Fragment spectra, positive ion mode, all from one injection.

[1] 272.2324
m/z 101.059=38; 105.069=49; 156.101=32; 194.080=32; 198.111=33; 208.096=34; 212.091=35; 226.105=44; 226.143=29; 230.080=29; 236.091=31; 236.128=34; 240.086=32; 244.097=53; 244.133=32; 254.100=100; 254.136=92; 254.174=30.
Tentative composition C14H30N3O2+. A better scan would help confirm this. Retention time: 138 s.

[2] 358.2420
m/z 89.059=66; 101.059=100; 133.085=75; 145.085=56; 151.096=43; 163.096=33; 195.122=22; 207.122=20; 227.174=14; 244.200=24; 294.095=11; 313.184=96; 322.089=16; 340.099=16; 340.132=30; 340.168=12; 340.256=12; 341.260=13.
Ion C15H36NO8+, likely [M+NH4]+ of C15H32O8; structure open. Estimated probability 0.83. Retention time: 139 s.
Annotated peaks: 89.059 C4H9O2+ | 101.059 C5H9O2+ | 133.085 C6H13O3+ | 145.085 C7H13O3+ | 151.096 C6H15O4+ | 163.096 C7H15O4+ (C8H21NO4 lost) | 195.122 C8H19O5+ (C7H17NO3 lost) | 313.184 C13H29O8+ (C2H7N lost)

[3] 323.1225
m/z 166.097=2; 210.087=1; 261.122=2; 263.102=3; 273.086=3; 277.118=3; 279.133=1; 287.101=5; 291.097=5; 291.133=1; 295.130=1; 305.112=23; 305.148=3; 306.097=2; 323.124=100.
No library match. Formula candidates: C13H21ClN4NaO2+ (score 0.13, explains 70%). Neutral losses: 2 H2O to 287.101, C2H4O2 to 263.102. Fragments with one fitting formula: 166.097 C8H12N3O+. Retention time: 140 s.

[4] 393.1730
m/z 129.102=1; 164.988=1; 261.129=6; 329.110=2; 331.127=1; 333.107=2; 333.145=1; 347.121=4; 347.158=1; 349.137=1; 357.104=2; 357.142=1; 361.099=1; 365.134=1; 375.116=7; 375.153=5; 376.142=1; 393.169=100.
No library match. No formula scored well. Neutral losses: C5H8O4 to 261.129. Fragments with one fitting formula: 129.102 C6H13N2O+. Retention time: 143 s.

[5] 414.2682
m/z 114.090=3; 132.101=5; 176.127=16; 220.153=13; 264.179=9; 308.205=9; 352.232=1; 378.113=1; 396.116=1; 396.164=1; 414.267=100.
Ion C18H40NO9+, likely [M+H]+ of C18H39NO9; structure open. Estimated probability 0.82. Retention time: 145 s.
Annotated peaks: 114.090 C6H12NO+ | 132.101 C6H14NO2+ | 176.127 C8H18NO3+ | 220.153 C10H22NO4+ (C8H18O5 lost) | 264.179 C12H26NO5+ (C6H14O4 lost) | 308.205 C14H30NO6+ (C4H10O3 lost) | 352.232 C16H34NO7+ (C2H6O2 lost) | 414.267 precursor
Chance of each structure for C18H39NO9 [M+H]+: OCCOCCOCCNCCOCCOCCOCCOCCOCCO 19% | OCCOCCOCCN(CCOCCOCCO)CCOCCOCCO 11% | OCCOCCOCCOCCOCCN(CCOCCO)CCOCCO (in silico) 3% | not listed 67%

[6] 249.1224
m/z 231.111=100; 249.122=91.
Ion C13H17N2O3+, likely [M+H]+ of C13H16N2O3; structure open. A better scan would help confirm this. Estimated probability 0.81. Retention time: 149 s.
Annotated peaks: 231.111 C13H15N2O2+ (H2O lost) | 249.122 precursor

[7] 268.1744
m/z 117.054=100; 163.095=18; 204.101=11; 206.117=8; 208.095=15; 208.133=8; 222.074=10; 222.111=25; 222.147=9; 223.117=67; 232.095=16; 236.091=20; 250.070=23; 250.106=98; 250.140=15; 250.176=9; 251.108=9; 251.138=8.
The ion is C11H26NO6+. A better scan would help confirm this. Retention time: 151 s.

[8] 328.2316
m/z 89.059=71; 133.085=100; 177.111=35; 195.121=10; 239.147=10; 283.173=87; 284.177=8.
Tentatively CCOCCOCCOCCOCCOCCOCCO (C14H30O7, [M+NH4]+). Estimated probability 0.63. Retention time: 156 s.
Annotated peaks: 89.059 C4H9O2+ | 133.085 C6H13O3+ (C8H21NO4 lost) | 177.111 C8H17O4+ (C6H17NO3 lost) | 195.121 C8H19O5+ (C6H15NO2 lost) | 239.147 C10H23O6+ (C4H11NO lost) | 283.173 C12H27O7+ (C2H7N lost)
Chance of each structure for C14H30O7 [M+NH4]+: CCOCCOCCOCCOCCOCCOCCO 63% | not listed 37%

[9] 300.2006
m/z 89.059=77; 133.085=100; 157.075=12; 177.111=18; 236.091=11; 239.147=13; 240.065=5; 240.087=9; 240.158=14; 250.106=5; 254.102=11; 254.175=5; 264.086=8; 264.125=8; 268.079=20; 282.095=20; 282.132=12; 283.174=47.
[M+NH4]+ of C12H26O7; a weak lead is Hexaethylene glycol, OCCOCCOCCOCCOCCOCCO or something close to it. A better scan would help confirm this. Estimated probability 0.55. Retention time: 157 s.
Annotated peaks: 89.059 C4H9O2+ | 133.085 C6H13O3+ (C6H17NO4 lost) | 239.147 C10H23O6+ (C2H7NO lost) | 283.174 C12H27O7+ (NH3 lost)
Chance of each structure for C12H26O7 [M+NH4]+: Hexaethylene glycol, OCCOCCOCCOCCOCCOCCO 24% | not listed 76%

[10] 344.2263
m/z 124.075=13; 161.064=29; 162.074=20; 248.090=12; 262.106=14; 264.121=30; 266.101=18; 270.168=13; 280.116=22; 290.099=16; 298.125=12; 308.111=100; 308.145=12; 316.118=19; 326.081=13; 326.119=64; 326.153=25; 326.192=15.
Tentative composition C14H34NO8+. A better scan would help confirm this. Retention time: 158 s.

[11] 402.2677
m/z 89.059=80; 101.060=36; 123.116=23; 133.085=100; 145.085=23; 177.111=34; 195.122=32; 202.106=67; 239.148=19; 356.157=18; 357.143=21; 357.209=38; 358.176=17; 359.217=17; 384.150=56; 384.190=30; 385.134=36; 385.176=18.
Tentative composition C17H40NO9+. Estimated probability 0.68. Retention time: 163 s.
Annotated peaks: 89.059 C4H9O2+ | 101.060 C5H9O2+ | 123.116 C9H15+ | 133.085 C6H13O3+ | 145.085 C7H13O3+ | 177.111 C8H17O4+ | 195.122 C8H19O5+ | 202.106 C9H16NO4+ | 239.148 C10H23O6+ (C7H17NO3 lost) | 357.209 C15H33O9+ (C2H7N lost)

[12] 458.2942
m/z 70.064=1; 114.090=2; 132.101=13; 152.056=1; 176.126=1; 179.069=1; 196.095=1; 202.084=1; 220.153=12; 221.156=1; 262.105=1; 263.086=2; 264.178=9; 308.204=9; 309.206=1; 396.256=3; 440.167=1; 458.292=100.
Tentative composition C20H44NO10+. Estimated probability 0.69. Retention time: 165 s.
Annotated peaks: 70.064 C4H8N+ | 114.090 C6H12NO+ | 132.101 C6H14NO2+ | 176.126 C8H18NO3+ | 179.069 C10H11O3+ | 196.095 C10H14NO3+ | 220.153 C10H22NO4+ | 264.178 C12H26NO5+ (C8H18O5 lost) | 308.204 C14H30NO6+ (C6H14O4 lost) | 396.256 C18H38NO8+ (C2H6O2 lost) | 458.292 precursor
Chance of each structure for C20H43NO10 [M+H]+: OCCOCCNCCOCCOCCOCCOCCOCCOCCOCCO 24% | OCCOCCOCCOCCNCCOCCOCCOCCOCCOCCO 9% | OCCOCCOCCOCCN(CCOCCO)CCOCCOCCOCCO (in silico) 3% | not listed 64%

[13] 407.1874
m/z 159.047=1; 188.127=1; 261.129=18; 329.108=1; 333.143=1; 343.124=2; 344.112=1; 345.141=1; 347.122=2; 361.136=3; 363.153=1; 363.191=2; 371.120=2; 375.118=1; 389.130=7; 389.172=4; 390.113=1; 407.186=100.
Reads as calcium adduct ion (CaC16H35N2O5S+). Estimated probability 0.60. Retention time: 165 s.

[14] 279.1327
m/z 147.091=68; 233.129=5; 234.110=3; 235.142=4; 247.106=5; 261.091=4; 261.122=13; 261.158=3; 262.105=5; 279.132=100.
Likely alpha-ribazole, Cc1cc2ncn(C3OC(CO)C(O)C3O)c2cc1C (C14H18N2O4, [M+H]+). Likely class: Nucleoside and nucleotide analogues. Estimated probability 0.79. Retention time: 167 s.
Annotated peaks: 147.091 C9H11N2+ from *n1cnc2cc(C)c(C)cc21 | 234.110 C13H16NO3+ (CH3NO lost) | 235.142 C13H19N2O2+ (CO2 lost) | 247.106 C13H15N2O3+ (CH4O lost) | 261.122 C14H17N2O3+ (H2O lost) | 262.105 C14H16NO4+ (NH3 lost) | 279.132 precursor
Chance of each structure for C14H18N2O4 [M+H]+: alpha-ribazole, Cc1cc2ncn(C3OC(CO)C(O)C3O)c2cc1C 79% | not listed 21%

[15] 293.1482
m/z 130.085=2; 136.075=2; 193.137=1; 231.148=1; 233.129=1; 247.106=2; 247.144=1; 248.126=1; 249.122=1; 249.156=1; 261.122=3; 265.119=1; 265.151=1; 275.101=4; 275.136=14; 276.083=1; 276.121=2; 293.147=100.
Tentative composition C15H21N2O4+. Estimated probability 0.84. Retention time: 169 s.
Annotated peaks: 130.085 C6H12NO2+ (C9H9NO2 lost) | 136.075 C8H10NO+ (C7H11NO3 lost) | 231.148 C14H19N2O+ (CH2O3 lost) | 247.106 C13H15N2O3+ (C2H6O lost) | 248.126 C14H18NO3+ (CH3NO lost) | 249.122 C13H17N2O3+ (C2H4O lost) | 261.122 C14H17N2O3+ (CH4O lost) | 275.136 C15H19N2O3+ (H2O lost) | 276.121 C15H18NO4+ (NH3 lost) | 293.147 precursor

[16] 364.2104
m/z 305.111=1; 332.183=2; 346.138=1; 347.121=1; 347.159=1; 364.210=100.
The ion is C20H30NO5+. A better scan would help confirm this. Retention time: 170 s.

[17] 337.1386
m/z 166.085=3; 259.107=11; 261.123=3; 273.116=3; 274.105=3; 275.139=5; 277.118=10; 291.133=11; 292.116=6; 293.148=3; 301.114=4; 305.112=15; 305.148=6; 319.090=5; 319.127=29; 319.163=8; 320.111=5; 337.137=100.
Tentative composition C16H21N2O6+. Estimated probability 0.85. Retention time: 172 s.
Annotated peaks: 166.085 C9H12NO2+ (C7H9NO4 lost) | 274.105 C15H16NO4+ (CH5NO2 lost) | 291.133 C15H19N2O4+ (CH2O2 lost) | 292.116 C15H18NO5+ (CH3NO lost) | 293.148 C15H21N2O4+ (CO2 lost) | 305.112 C15H17N2O5+ (CH4O lost) | 319.127 C16H19N2O5+ (H2O lost) | 320.111 C16H18NO6+ (NH3 lost) | 337.137 precursor

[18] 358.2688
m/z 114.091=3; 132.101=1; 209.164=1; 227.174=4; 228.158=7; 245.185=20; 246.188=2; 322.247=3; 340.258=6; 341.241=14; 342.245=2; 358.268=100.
Likely 6-[6-(6-aminohexanoylamino)hexanoylamino]hexanoic acid, NCCCCCC(=O)NCCCCCC(=O)NCCCCCC(=O)O (C18H35N3O4, [M+H]+). Estimated probability 0.78. Retention time: 173 s.
Annotated peaks: 114.091 C6H12NO+ from *C(=O)CCCCCN | 132.101 C6H14NO2+ from *NCCCCCC(=O)O | 209.164 C12H21N2O+ (C6H15NO3 lost) | 227.174 C12H23N2O2+ from *C(=O)CCCCCNC(=O)CCCCCN | 228.158 C12H22NO3+ from *CCCCCC(=O)NCCCCCC(=O)O | 245.185 C12H25N2O3+ from *NCCCCCC(=O)NCCCCCC(=O)O | 322.247 C18H32N3O2+ (2 H2O lost) | 340.258 C18H34N3O3+ (H2O lost) | 341.241 C18H33N2O4+ (NH3 lost) | 358.268 precursor
Chance of each structure for C18H35N3O4 [M+H]+: 6-[6-(6-aminohexanoylamino)hexanoylamino]hexanoic acid, NCCCCCC(=O)NCCCCCC(=O)NCCCCCC(=O)O 78% | not listed 22%

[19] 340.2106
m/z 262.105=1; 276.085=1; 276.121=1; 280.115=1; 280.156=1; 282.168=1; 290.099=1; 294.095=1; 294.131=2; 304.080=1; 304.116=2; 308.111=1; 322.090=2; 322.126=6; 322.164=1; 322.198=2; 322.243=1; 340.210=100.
Reads as calcium adduct ion (CaC12H34N3O5+). Estimated probability 0.52. Retention time: 173 s.

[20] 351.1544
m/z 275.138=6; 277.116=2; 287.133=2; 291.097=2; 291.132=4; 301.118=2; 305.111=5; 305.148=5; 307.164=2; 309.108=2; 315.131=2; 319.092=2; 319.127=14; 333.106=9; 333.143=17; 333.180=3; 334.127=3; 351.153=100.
Tentative composition C17H23N2O6+. Estimated probability 0.75. Retention time: 174 s.
Annotated peaks: 275.138 C15H19N2O3+ (C2H4O3 lost) | 277.116 C14H17N2O4+ (C3H6O2 lost) | 291.132 C15H19N2O4+ (C2H4O2 lost) | 305.111 C15H17N2O5+ (C2H6O lost) | 305.148 C16H21N2O4+ (CH2O2 lost) | 315.131 C17H19N2O4+ (2 H2O lost) | 319.127 C16H19N2O5+ (CH4O lost) | 333.143 C17H21N2O5+ (H2O lost) | 334.127 C17H20NO6+ (NH3 lost) | 351.153 precursor

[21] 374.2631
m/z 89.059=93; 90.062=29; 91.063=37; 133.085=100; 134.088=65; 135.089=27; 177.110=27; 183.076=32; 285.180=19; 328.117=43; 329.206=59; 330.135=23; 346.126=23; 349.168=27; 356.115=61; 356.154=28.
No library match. No formula scored well. Fragments with one fitting formula: 133.085 C6H13O3+, 89.059 C4H9O2+. Possible markers: 133.085 (polyethylene glycol unit), 89.059 (polyethylene glycol unit). Retention time: 177 s.

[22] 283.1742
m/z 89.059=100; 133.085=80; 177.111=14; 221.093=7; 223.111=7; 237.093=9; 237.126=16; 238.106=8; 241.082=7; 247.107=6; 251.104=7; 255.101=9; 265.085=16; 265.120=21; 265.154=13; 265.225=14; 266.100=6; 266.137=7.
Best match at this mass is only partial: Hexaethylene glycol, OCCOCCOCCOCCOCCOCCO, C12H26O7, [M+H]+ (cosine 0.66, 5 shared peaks). Formula candidates: C12H27O7+ (score 0.29, explains 34%). Fragments with one fitting formula: 133.085 C6H13O3+, 89.059 C4H9O2+. Possible markers: 133.085 (polyethylene glycol unit), 89.059 (polyethylene glycol unit). Retention time: 178 s.

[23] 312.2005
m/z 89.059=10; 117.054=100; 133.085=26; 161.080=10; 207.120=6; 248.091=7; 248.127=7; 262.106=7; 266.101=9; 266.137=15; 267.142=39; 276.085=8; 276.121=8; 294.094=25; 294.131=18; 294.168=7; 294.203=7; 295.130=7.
Ion C13H30NO7+, likely [M+NH4]+ of C13H26O7; structure open. A better scan would help confirm this. Estimated probability 0.85. Retention time: 183 s.
Annotated peaks: 89.059 C4H9O2+ | 117.054 C5H9O3+ (C8H21NO4 lost) | 133.085 C6H13O3+ (C7H17NO4 lost) | 161.080 C7H13O4+ (C6H17NO3 lost) | 207.120 C9H19O5+ (C4H11NO2 lost) | 267.142 C11H23O7+ (C2H7N lost)
Chance of each structure for C13H26O7 [M+NH4]+: CCOCCOCCOCCOCCOCC(=O)OC 11% | CCOC(=O)CCOCCOCCOCCOCCO 7% | not listed 82%

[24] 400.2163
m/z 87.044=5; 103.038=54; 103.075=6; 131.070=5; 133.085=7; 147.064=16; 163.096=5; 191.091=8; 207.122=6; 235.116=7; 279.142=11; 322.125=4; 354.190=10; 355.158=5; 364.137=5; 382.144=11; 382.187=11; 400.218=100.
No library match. Formula candidates: C16H34NO10+ (score 0.56, explains 68%). If C16H34NO10+: main product ions: 355.158 C14H27O10+, 279.142 C12H23O7+, 235.116 C10H19O6+, 207.122 C9H19O5+, 191.091 C8H15O5+, 163.096 C7H15O4+, 147.064 C6H11O4+, 133.085 C6H13O3+, 131.070 C6H11O3+, 103.075 C5H11O2+, 103.038 C4H7O3+, 87.044 C4H7O2+. Retention time: 184 s.

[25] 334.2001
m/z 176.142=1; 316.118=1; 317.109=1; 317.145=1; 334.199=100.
The ion is C19H28NO4+. A better scan would help confirm this. Retention time: 186 s.

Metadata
Source given for the study: environmental samples
Acquired on: LTQ Orbitrap Elite
Study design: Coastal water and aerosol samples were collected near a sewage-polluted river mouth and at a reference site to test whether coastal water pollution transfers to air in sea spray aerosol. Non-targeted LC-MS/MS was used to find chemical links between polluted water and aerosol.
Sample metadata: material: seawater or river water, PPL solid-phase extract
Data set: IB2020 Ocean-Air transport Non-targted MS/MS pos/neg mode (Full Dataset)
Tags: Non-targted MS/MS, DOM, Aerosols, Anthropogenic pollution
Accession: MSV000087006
